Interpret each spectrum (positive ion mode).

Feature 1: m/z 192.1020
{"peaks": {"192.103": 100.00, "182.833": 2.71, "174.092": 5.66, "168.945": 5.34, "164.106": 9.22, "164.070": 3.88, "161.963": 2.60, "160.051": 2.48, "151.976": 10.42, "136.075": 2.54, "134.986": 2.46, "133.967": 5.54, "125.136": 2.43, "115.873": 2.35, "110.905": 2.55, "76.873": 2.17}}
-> Best ion formula, uncertain: C11H14NO2+. RT = 41 s

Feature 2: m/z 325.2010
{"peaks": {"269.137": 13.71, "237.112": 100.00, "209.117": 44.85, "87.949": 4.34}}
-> Likely formula C18H28O5 ([M+H]+, ion C18H29O5+). A better scan would help confirm this. Confidence 0.77. RT = 115 s.
Fragment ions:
- 209.117 = C12H17O3+
- 237.112 = C13H17O4+ (loss of C5H12O)
- 269.137 = C14H21O5+ (loss of C4H8)

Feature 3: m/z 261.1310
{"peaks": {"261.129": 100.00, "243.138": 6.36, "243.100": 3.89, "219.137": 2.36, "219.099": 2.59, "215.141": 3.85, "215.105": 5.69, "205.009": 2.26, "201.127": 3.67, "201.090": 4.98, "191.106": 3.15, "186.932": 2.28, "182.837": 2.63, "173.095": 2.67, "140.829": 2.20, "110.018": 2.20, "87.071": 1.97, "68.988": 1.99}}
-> Best ion formula, uncertain: C10H22NaO6+. This ion alone may not settle the call. RT = 135 s

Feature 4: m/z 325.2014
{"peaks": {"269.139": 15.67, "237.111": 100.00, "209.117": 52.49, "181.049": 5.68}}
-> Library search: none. Tentative formulas, best first: C18H29O5+ (51% of fragment height). If right, neutral C18H28O5, [M+H]+. If C18H29O5+: peaks explained: 237.111 C13H17O4+, 209.117 C12H17O3+, 181.049 C9H9O4+. Neutral losses: C4H8 to 269.139. RT = 144 s

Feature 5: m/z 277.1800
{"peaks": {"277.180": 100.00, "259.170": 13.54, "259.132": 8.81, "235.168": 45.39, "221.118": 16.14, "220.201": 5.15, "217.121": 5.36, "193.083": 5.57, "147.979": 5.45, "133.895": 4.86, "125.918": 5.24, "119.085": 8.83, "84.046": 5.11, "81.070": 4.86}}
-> Best ion formula, uncertain: C17H25O3+. RT = 168 s

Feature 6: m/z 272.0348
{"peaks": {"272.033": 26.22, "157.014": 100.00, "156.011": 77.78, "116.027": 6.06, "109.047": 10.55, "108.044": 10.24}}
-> Best ion formula, uncertain: C12H11NNaO3S+. Confidence 0.69. RT = 215 s.
Chance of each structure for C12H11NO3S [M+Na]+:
- 0.42 phenyl 4-aminobenzenesulfonate, Nc1ccc(S(=O)(=O)Oc2ccccc2)cc1
- 0.58 not listed
Fragment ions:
- 108.044 = C6H6NO+
- 156.011 = C6H6NO2S+
- 272.033 = C12H11NNaO3S+ precursor

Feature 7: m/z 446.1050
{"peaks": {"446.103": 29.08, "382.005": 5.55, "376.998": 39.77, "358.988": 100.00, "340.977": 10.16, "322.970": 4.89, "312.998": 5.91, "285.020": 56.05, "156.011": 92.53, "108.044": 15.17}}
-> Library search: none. Tentative formulas, best first: C17H24N3O7S2+ (60% of fragment height); C25H20NO5S+ (60% of fragment height). Small ions: 108.044 C6H6NO+. RT = 247 s

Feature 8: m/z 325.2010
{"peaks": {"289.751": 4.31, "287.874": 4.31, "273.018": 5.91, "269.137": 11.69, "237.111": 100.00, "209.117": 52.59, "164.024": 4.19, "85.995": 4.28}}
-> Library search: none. Tentative formulas, best first: C18H29O5+ (50% of fragment height). If right, neutral C18H28O5, [M+H]+. If C18H29O5+: main product ions: 269.137 C14H21O5+, 237.111 C13H17O4+, 209.117 C12H17O3+. Neutral losses: C4H8 to 269.137. RT = 300 s

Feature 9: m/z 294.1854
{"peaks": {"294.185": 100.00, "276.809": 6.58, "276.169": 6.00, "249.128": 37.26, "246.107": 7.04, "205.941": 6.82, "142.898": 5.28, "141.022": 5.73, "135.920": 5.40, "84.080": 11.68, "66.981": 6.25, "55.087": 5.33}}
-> Likely formula C20H23NO ([M+H]+, ion C20H24NO+). RT = 317 s

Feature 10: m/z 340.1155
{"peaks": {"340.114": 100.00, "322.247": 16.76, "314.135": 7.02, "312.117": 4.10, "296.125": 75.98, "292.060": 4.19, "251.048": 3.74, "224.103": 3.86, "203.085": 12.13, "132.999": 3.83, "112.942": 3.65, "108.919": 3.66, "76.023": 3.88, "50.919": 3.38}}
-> Best ion formula, uncertain: C17H19NNaO5+. Confidence 0.72. RT = 382 s.
Fragment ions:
- 203.085 = C16H11+
- 224.103 = C13H15NNaO+
- 296.125 = C16H19NNaO3+ (loss of CO2)
- 340.114 = C17H19NNaO5+ precursor

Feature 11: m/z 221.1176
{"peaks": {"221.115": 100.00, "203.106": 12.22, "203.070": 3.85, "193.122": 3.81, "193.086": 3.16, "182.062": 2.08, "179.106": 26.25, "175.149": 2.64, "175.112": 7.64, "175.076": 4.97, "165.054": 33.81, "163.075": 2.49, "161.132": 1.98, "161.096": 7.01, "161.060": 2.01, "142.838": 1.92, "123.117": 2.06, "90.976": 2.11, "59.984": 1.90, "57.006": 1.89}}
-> Likely formula C13H16O3 ([M+H]+, ion C13H17O3+). Confidence 0.79. RT = 443 s.
Fragment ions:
- 123.117 = C9H15+ (loss of C4H2O3)
- 161.096 = C11H13O+ (loss of C2H4O2)
- 163.075 = C10H11O2+ (loss of C3H6O)
- 165.054 = C9H9O3+ (loss of C4H8)
- 179.106 = C11H15O2+ (loss of C2H2O)
- 193.122 = C12H17O2+ (loss of CO)
- 203.106 = C13H15O2+ (loss of H2O)
- 221.115 = C13H17O3+ precursor

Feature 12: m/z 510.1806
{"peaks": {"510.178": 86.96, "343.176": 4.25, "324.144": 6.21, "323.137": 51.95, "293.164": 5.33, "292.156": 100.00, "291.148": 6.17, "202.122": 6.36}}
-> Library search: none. Formula: undetermined. RT = 474 s

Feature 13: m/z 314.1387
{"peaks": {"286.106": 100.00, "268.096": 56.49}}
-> [M+H]+ of C18H19NO4; a weak lead is Coumarin 314, CCOC(=O)c1cc2cc3c4c(c2oc1=O)CCCN4CCC3 or something close to it. Confidence 0.53. RT = 569 s.
Chance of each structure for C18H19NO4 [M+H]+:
- 0.49 Coumarin 314, CCOC(=O)c1cc2cc3c4c(c2oc1=O)CCCN4CCC3
- 0.51 not listed
Fragment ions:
- 268.096 = C16H14NO3+ (loss of C2H6O)
- 286.106 = C16H16NO4+ (loss of C2H4)

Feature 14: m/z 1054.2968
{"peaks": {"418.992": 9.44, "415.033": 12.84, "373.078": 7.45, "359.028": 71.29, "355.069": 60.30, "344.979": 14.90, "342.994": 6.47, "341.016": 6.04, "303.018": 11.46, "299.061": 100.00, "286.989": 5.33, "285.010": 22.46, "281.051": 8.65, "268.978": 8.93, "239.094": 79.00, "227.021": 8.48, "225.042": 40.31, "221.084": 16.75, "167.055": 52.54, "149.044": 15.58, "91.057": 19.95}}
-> Likely siloxane background ion. Confidence 0.95. RT = 747 s

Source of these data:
Instrument: LTQ Orbitrap Elite
Run type: pooled QC
Project: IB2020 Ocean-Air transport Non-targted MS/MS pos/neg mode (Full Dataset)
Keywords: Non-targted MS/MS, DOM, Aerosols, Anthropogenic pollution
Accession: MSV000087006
